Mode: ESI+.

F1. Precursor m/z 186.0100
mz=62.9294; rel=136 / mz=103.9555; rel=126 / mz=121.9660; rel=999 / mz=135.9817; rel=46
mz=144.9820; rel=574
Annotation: Likely inorganic or metal-containing ion. Confidence 0.80. Retention time: 724 s.

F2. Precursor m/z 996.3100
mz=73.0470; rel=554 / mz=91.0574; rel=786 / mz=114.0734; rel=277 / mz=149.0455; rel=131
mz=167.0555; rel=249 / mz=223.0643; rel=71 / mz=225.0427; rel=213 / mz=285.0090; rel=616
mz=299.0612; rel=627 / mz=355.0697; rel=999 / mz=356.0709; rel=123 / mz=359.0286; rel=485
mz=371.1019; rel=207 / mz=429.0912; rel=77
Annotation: Likely siloxane background ion. Confidence 0.95. Retention time: 710 s.

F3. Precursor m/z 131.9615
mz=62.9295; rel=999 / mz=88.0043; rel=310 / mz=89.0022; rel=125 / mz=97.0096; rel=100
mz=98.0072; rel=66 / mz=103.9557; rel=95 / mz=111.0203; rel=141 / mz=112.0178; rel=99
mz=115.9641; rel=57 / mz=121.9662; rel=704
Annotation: Likely inorganic or metal-containing ion. Confidence 0.80. Retention time: 750 s.

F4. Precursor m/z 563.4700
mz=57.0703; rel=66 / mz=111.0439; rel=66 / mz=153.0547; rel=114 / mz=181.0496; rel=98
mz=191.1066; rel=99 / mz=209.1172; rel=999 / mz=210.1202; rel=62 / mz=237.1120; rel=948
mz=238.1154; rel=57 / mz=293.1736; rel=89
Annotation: Candidate ion formulas, none certain: C32H67O5S+ (82% of fragment height). If right, neutral C32H66O5S, [M+H]+. Under C32H67O5S+: assigned ions: 111.0439 C6H7O2+, 57.0703 C4H9+. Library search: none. Retention time: 718 s.

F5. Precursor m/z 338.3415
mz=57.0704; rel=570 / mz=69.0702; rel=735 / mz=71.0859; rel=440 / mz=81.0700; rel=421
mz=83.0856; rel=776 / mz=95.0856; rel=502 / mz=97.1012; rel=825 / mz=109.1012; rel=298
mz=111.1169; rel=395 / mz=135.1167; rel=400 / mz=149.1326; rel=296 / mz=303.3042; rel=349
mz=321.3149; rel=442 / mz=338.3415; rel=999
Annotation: Ion C22H44NO+, likely [M+H]+ of C22H43NO; structure open. Likely class: Fatty Acyls. Confidence 0.94. Retention time: 721 s.
Peaks: 57.0704 C4H9+; 69.0702 C5H9+; 71.0859 C5H11+; 81.0700 C6H9+; 83.0856 C6H11+; 95.0856 C7H11+; 97.1012 C7H13+; 109.1012 C8H13+; 111.1169 C8H15+; 135.1167 C10H15+; 149.1326 C11H17+; 303.3042 C22H39+ loss of H2O + NH3; 321.3149 C22H41O+ loss of NH3; 338.3415 C22H44NO+ (precursor)

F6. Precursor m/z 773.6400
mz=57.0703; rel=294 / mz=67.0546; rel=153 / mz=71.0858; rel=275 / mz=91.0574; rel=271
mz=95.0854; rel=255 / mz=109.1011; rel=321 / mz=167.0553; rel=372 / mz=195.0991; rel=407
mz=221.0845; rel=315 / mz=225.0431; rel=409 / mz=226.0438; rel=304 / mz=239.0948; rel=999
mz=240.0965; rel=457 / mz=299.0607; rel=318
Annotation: Small ions: 109.1011 C8H13+, 95.0854 C7H11+, 71.0858 C5H11+, 67.0546 C5H7+, 57.0703 C4H9+. No formula scored well. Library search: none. Retention time: 721 s.

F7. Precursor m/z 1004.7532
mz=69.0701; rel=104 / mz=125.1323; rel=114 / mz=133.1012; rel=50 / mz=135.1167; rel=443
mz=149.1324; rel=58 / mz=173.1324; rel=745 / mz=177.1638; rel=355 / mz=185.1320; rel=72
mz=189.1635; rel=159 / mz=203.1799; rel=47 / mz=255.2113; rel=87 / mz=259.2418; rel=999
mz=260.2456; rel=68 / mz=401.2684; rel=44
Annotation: Small ions: 173.1324 C13H17+, 149.1324 C11H17+, 135.1167 C10H15+, 125.1323 C9H17+, 69.0701 C5H9+. No formula scored well. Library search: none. Retention time: 722 s.

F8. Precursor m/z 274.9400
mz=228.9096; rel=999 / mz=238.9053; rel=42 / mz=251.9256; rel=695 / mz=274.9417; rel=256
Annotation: Likely inorganic or metal-containing ion. Confidence 0.80. Retention time: 742 s.

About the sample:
Instrument: Q Exactive
Run type: blank
Method: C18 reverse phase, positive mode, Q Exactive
Study: ONR Primary - plasma
